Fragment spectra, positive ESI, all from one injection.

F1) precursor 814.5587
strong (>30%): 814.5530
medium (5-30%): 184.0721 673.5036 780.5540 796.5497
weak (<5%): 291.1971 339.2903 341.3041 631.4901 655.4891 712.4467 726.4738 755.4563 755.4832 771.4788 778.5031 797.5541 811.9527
Assigned ions: 796.5497 C44H79NO9P+, 184.0721 C5H15NO4P+. Tentative composition C44H81NO10P+. Likely class: Glycerophospholipids. Retention time: 270 s.

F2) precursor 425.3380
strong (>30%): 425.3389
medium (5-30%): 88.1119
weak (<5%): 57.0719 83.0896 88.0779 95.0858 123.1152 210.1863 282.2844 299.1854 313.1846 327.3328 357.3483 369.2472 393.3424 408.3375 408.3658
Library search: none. Ranked ion formulas (unconfirmed): C24H45N2O4+ (score 0.21, explains 38%). By mass alone: 95.0858 C7H11+, 88.1119 C5H14N+. Retention time: 272 s.

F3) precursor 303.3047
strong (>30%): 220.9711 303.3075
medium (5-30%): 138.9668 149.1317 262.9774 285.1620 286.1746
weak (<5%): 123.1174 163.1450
Tentative composition C22H39+. This scan alone may not settle the call. Retention time: 274 s.

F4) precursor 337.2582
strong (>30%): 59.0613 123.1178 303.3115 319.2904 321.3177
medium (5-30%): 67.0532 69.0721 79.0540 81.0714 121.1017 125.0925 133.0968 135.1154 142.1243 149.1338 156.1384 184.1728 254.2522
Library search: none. No confident formula. By mass alone: 133.0968 C5H13N2O2+, 121.1017 C9H13+, 79.0540 C6H7+, 59.0613 C2H7N2+. Retention time: 274 s.

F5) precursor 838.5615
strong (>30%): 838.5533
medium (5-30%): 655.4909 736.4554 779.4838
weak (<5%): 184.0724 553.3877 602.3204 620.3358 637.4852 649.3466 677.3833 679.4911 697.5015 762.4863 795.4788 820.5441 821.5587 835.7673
Tentative composition C46H81NO10P+. This spectrum alone may not be enough to confirm it. Retention time: 275 s.

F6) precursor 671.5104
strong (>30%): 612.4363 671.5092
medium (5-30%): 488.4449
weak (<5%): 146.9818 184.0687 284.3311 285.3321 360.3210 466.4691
Peaks explained: 612.4363 C32H64NNaO6P+, 284.3311 C19H42N+, 146.9818 C2H5NaO4P+. Probably SM 30:0;O2, C35H73N2O6P, as [M+Na]+. Retention time: 282 s.

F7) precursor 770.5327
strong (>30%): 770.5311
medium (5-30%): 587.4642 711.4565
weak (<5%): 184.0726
Tentatively the lipid PS O-34:1 (C40H78NO9P, [M+Na]+). This ion alone may not settle the call. Retention time: 283 s.

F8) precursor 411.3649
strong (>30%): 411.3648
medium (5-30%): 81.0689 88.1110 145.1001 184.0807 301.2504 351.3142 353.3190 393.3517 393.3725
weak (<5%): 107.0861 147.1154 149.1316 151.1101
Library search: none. No confident formula. Mass differences fit H2O to 393.3517. By mass alone: 149.1316 C11H17+, 107.0861 C8H11+, 88.1110 C5H14N+. Retention time: 284 s.

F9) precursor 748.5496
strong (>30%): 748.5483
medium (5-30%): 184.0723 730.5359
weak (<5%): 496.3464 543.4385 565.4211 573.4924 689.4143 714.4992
Main product ions: 730.5359 C40H77NO8P+, 184.0723 C5H15NO4P+. Tentative composition C40H79NO9P+. Likely class: Glycerophospholipids. Retention time: 285 s.

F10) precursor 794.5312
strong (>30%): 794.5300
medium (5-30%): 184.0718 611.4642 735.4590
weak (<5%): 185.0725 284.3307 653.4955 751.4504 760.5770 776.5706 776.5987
Fragment formulas: 735.4590 C39H69NaO9P+, 284.3307 C19H42N+. Probably PC 34:3;O, C42H78NO9P, as [M+Na]+. Retention time: 285 s.

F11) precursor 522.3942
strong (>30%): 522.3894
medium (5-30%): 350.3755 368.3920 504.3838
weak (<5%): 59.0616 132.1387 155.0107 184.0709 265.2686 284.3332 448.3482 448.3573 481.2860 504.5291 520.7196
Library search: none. No confident formula. Mass differences fit H2O to 504.3838. By mass alone: 132.1387 C7H18NO+. Retention time: 287 s.

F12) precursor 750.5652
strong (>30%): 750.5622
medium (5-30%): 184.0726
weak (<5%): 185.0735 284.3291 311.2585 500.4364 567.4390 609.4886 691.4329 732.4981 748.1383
Tentative composition C40H81NO9P+. Retention time: 288 s.

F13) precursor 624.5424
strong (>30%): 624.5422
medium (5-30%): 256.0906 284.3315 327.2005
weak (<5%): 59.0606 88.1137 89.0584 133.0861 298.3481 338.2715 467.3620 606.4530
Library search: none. No confident formula. By mass alone: 89.0584 C4H9O2+, 59.0606 C2H7N2+. Retention time: 290 s.

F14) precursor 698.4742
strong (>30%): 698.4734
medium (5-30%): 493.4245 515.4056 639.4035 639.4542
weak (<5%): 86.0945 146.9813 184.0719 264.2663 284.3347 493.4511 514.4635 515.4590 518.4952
Fragments: 515.4590 C31H64O3P+, 146.9813 C2H5NaO4P+. Tentative composition C36H70NNaO8P+. Likely class: Glycerophospholipids. Retention time: 290 s.

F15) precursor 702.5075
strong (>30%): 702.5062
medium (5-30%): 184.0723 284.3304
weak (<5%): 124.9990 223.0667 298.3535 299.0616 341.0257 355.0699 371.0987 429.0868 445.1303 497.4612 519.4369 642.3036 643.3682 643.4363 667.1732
Assigned ions: 519.4369 C33H59O4+, 284.3304 C19H42N+, 184.0723 C5H15NO4P+. Likely formula C38H72NO8P ([M+H]+, ion C38H73NO8P+). Retention time: 290 s.

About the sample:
Species: Homo sapiens
This injection: method: QTOF positive mode; dose: 200 uM; treatment: oleic acid; genotype: empty vector; strain: Huh7 Lok cell line; time: 24 h; material: cells; medium: delipidated serum DMEM
Project: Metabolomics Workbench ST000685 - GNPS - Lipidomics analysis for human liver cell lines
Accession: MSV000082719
